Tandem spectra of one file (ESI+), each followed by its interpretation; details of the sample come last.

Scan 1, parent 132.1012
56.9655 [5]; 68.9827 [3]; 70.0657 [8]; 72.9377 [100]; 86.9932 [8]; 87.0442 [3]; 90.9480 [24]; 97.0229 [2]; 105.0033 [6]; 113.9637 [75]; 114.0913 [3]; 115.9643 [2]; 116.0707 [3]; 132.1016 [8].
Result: Tentative composition C6H14NO2+. Some main peaks are unassigned, so the spectrum may be mixed. Retention time: 1.3 min.

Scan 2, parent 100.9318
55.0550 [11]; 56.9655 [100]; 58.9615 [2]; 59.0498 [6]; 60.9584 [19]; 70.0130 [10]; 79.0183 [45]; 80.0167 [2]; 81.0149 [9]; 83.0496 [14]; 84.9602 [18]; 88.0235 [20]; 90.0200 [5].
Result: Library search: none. No formula scored well. Retention time: 1.3 min.

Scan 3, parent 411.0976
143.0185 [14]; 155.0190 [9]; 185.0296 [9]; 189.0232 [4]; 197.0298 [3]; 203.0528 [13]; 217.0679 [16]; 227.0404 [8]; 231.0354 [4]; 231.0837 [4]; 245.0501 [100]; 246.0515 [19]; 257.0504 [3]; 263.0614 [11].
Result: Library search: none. Formula candidates: C12H19N4O12+, score 0.08. Retention time: 1.5 min.

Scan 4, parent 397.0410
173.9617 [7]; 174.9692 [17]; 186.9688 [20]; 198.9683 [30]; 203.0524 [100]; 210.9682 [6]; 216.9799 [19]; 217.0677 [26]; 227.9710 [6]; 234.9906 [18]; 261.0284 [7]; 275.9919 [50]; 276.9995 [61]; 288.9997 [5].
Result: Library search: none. Formula candidates: C13H17O12S+, score 0.16. Neutral losses: C6H10O5 to 234.9906, C6H12O6 to 216.9799. Retention time: 1.6 min.

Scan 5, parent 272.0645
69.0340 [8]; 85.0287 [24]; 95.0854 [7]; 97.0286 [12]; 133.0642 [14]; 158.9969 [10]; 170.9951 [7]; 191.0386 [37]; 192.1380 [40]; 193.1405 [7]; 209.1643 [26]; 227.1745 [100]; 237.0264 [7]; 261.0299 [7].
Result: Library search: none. No formula scored well. By mass alone: 85.0287 C4H5O2+, 69.0340 C4H5O+. Retention time: 1.7 min.

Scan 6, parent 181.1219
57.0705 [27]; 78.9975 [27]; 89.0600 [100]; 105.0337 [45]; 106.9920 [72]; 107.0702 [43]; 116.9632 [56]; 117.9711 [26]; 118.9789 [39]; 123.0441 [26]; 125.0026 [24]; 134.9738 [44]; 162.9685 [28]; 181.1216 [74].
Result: Ion C11H17O2+, likely [M+H]+ of C11H16O2; structure open. Some main peaks are unassigned, so the spectrum may be mixed. Retention time: 2.0 min.

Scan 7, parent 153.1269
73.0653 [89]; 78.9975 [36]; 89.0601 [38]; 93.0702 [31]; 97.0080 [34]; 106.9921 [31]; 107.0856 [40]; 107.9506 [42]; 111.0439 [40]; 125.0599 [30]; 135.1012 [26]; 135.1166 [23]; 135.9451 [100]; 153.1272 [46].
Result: Ion C10H17O+, likely [M+H]+ of C10H16O; structure open. Some main peaks are unassigned, so the spectrum may be mixed. Retention time: 2.2 min.

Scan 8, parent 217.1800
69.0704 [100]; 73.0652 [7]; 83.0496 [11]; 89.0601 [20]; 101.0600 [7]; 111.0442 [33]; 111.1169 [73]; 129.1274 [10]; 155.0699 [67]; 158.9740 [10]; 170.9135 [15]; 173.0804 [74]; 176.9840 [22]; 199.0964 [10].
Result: Ion C12H25O3+, likely [M+H]+ of C12H24O3; structure open. Retention time: 2.2 min.

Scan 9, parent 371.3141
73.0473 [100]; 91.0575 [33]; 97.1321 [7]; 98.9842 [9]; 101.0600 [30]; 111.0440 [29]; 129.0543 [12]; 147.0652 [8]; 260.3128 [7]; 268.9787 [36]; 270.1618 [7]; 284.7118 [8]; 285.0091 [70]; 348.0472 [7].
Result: Reads as siloxane background ion. Confidence 0.95. Retention time: 2.7 min.

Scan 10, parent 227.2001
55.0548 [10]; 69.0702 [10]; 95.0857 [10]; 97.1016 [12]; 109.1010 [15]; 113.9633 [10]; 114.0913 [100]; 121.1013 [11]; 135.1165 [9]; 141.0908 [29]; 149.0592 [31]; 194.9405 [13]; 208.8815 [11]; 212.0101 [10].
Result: Ion C14H27O2+, likely [M+H]+ of C14H26O2; structure open. Some main peaks are unassigned, so the spectrum may be mixed. Retention time: 3.2 min.

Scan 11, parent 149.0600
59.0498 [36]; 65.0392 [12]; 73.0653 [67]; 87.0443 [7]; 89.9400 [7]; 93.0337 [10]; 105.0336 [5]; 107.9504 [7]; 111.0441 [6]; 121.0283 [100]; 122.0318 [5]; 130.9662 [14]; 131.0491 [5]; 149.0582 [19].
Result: Composition C9H9O2+; not identified further. Retention time: 3.6 min.

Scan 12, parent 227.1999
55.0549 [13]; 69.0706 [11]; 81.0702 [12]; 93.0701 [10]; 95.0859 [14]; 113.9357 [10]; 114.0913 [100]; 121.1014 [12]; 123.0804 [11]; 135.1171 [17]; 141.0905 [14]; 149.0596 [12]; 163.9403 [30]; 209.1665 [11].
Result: Ion C14H27O2+, likely [M+H]+ of C14H26O2; structure open. Some main peaks are unassigned, so the spectrum may be mixed. Retention time: 4.8 min.

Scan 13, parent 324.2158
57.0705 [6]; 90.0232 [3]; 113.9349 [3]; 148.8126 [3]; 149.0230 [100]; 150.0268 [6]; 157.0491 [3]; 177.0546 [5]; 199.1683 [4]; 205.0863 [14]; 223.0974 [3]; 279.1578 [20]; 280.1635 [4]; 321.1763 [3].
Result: [M+NH4]+ of C18H26O4; a weak lead is 2-O-(3-methylbutyl) 1-O-pentyl benzene-1,2-dicarboxylate, CCCCCOC(=O)c1ccccc1C(=O)OCCC(C)C or something close to it. Likely class: Benzene and substituted derivatives. Confidence 0.50. Retention time: 4.9 min.
Annotated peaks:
57.0705: C4H9+
149.0230: C8H5O3+
177.0546: C10H9O3+
199.1683: C12H23O2+
279.1578: C16H23O4+

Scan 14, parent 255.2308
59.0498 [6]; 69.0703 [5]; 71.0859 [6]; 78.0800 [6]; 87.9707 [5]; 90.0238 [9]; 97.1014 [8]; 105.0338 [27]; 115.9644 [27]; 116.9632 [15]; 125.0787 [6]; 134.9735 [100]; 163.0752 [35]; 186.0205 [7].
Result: Tentative composition C16H31O2+. The call may need more than this one scan. Some main peaks are unassigned, so the spectrum may be mixed. Retention time: 5.4 min.

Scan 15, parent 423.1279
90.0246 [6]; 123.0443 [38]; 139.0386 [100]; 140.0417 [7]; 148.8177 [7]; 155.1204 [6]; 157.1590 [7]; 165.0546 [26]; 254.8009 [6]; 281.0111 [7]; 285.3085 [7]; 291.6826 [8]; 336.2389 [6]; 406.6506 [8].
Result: [M+H]+ of C20H22O10; a weak lead is Oc1ccc(C2Oc3cc(OC4OCC(O)C(O)C4O)cc(O)c3CC2O)cc1O or something close to it. Likely class: Flavonoids. Confidence 0.51. Retention time: 6.1 min.
Annotated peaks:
123.0443: C7H7O2+
139.0386: C7H7O3+
165.0546: C9H9O3+
Ranked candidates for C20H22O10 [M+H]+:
36% Oc1ccc(C2Oc3cc(OC4OCC(O)C(O)C4O)cc(O)c3CC2O)cc1O
30% OCC1OC(Oc2cc(O)c3c(c2)OC(c2ccc(O)c(O)c2)C(O)C3)C(O)C1O
4% OCC1OC(OC2Cc3c(O)cc(O)cc3OC2c2ccc(O)c(O)c2)C(O)C1O
30% none of these

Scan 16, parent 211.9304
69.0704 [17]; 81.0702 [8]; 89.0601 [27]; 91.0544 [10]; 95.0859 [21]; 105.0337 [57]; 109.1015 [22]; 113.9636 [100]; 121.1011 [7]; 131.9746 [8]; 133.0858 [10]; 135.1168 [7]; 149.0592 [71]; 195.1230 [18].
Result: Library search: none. No formula scored well. Retention time: 6.3 min.

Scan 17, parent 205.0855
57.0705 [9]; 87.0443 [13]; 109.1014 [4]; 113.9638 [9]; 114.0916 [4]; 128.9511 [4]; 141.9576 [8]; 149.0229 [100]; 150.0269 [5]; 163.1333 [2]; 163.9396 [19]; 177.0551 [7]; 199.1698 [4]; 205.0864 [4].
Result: Tentative composition C12H13O3+. The call may need more than this one scan. Confidence 0.84. Retention time: 6.3 min.
Annotated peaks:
57.0705: C4H9+
87.0443: C4H7O2+
149.0229: C8H5O3+
177.0551: C10H9O3+
205.0864: C12H13O3+ (precursor)
Ranked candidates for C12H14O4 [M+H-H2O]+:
48% Monobutyl phthalate, CCCCOC(=O)c1ccccc1C(=O)O
52% none of these

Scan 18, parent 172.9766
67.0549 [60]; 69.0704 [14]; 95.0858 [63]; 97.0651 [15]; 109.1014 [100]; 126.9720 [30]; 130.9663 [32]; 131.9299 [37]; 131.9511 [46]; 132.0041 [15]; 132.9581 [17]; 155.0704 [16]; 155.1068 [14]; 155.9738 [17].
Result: Reads as inorganic or metal-containing ion. Confidence 0.80. Retention time: 6.6 min.

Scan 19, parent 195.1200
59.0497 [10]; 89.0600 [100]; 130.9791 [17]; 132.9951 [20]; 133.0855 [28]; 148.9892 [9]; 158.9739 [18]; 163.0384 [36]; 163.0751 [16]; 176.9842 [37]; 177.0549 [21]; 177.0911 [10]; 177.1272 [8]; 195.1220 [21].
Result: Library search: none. No formula scored well. Retention time: 6.7 min.

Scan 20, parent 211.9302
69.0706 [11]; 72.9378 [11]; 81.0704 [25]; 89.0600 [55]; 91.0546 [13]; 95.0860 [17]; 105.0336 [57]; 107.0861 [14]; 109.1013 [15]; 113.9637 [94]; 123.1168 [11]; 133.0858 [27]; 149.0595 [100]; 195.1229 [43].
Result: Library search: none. No formula scored well. Retention time: 6.8 min.

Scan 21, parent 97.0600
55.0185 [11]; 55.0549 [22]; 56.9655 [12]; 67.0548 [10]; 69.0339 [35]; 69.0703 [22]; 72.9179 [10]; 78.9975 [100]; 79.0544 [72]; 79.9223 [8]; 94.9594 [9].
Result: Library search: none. No formula scored well. Retention time: 7.1 min.

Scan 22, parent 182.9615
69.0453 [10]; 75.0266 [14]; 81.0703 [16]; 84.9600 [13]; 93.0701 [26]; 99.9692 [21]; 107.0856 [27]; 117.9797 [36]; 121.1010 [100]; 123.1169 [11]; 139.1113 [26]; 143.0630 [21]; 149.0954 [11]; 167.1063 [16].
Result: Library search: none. No formula scored well. Retention time: 7.4 min.

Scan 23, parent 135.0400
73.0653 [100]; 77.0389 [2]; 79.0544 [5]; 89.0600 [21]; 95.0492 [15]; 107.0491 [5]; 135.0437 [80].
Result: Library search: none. No formula scored well. By mass alone: 79.0544 C6H7+. Retention time: 7.8 min.

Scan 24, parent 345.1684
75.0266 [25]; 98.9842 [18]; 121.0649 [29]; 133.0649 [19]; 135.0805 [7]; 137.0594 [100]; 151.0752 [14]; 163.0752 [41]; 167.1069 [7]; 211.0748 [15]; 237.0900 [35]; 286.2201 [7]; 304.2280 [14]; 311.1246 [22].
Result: Composition C20H25O5+; not identified further. Confidence 1.00. Retention time: 8.0 min.
Annotated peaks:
121.0649: C8H9O+
133.0649: C9H9O+
135.0805: C9H11O+
137.0594: C8H9O2+
151.0752: C9H11O2+
163.0752: C10H11O2+
167.1069: C10H15O2+
211.0748: C14H11O2+
Ranked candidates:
26% Secoisolariciresinol, COc1cc(CC(CO)C(CO)Cc2ccc(O)c(OC)c2)ccc1O as [M+H-H2O]+
7% 3,4-Divanillyltetrahydrofuran, COc1cc(CC2COCC2Cc2ccc(O)c(OC)c2)ccc1O as [M+H]+
67% none of these

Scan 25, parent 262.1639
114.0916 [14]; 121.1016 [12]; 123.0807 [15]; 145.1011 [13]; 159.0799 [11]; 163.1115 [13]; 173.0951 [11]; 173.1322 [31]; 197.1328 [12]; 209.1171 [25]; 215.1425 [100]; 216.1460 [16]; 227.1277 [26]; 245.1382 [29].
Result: Ion C12H24NO5+, likely [M+NH4]+ of C12H20O5; structure open. This scan alone may not settle the call. Confidence 0.89. Retention time: 8.0 min.
Annotated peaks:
121.1016: C9H13+
123.0807: C8H11O+
145.1011: C11H13+
159.0799: C11H11O+
163.1115: C11H15O+
173.0951: C12H13O+
209.1171: C12H17O3+
227.1277: C12H19O4+
245.1382: C12H21O5+

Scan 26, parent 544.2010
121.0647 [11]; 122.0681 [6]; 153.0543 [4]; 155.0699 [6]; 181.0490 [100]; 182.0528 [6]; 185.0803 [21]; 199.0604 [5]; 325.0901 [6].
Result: [M+NH4]+ of C24H30O13; a weak lead is COc1cc(C(=O)OCC2OC(Oc3cc(OC)c(OC)c(OC)c3)C(O)C(O)C2O)cc(OC)c1O or something close to it. Confidence 0.53. Retention time: 8.0 min.
Annotated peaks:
121.0647: C8H9O+
153.0543: C8H9O3+
155.0699: C8H11O3+
181.0490: C9H9O4+
185.0803: C9H13O4+
199.0604: C9H11O5+
325.0901: C15H17O8+
Ranked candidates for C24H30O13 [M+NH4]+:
38% COc1cc(C(=O)OCC2OC(Oc3cc(OC)c(OC)c(OC)c3)C(O)C(O)C2O)cc(OC)c1O
62% none of these

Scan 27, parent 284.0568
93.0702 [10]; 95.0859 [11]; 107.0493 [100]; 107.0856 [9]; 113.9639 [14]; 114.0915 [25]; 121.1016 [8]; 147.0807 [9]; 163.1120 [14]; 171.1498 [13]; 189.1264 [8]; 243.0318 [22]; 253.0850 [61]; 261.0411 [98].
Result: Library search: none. No formula scored well. By mass alone: 107.0856 C8H11+. Retention time: 8.0 min.

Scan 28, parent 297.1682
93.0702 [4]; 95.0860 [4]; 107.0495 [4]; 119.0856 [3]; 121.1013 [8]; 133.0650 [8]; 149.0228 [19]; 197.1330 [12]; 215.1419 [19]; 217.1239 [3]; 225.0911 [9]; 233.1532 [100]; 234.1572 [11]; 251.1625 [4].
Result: Ion C16H25O5+, likely [M+H]+ of C16H24O5; structure open. Confidence 0.89. Retention time: 8.2 min.
Annotated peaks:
95.0860: C7H11+
121.1013: C9H13+
133.0650: C9H9O+
149.0228: C8H5O3+
197.1330: C15H17+
215.1419: C15H19O+
233.1532: C15H21O2+

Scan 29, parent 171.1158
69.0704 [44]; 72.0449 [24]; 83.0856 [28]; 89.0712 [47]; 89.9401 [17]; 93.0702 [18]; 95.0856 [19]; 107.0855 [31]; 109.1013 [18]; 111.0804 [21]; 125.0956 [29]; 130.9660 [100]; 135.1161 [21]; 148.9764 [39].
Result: Tentative composition C13H15+. May be an in-source fragment. Some main peaks are unassigned, so the spectrum may be mixed. Retention time: 8.5 min.

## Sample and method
The study covers: Bacteria, Fungi
MS platform: Q Exactive Plus
Preparation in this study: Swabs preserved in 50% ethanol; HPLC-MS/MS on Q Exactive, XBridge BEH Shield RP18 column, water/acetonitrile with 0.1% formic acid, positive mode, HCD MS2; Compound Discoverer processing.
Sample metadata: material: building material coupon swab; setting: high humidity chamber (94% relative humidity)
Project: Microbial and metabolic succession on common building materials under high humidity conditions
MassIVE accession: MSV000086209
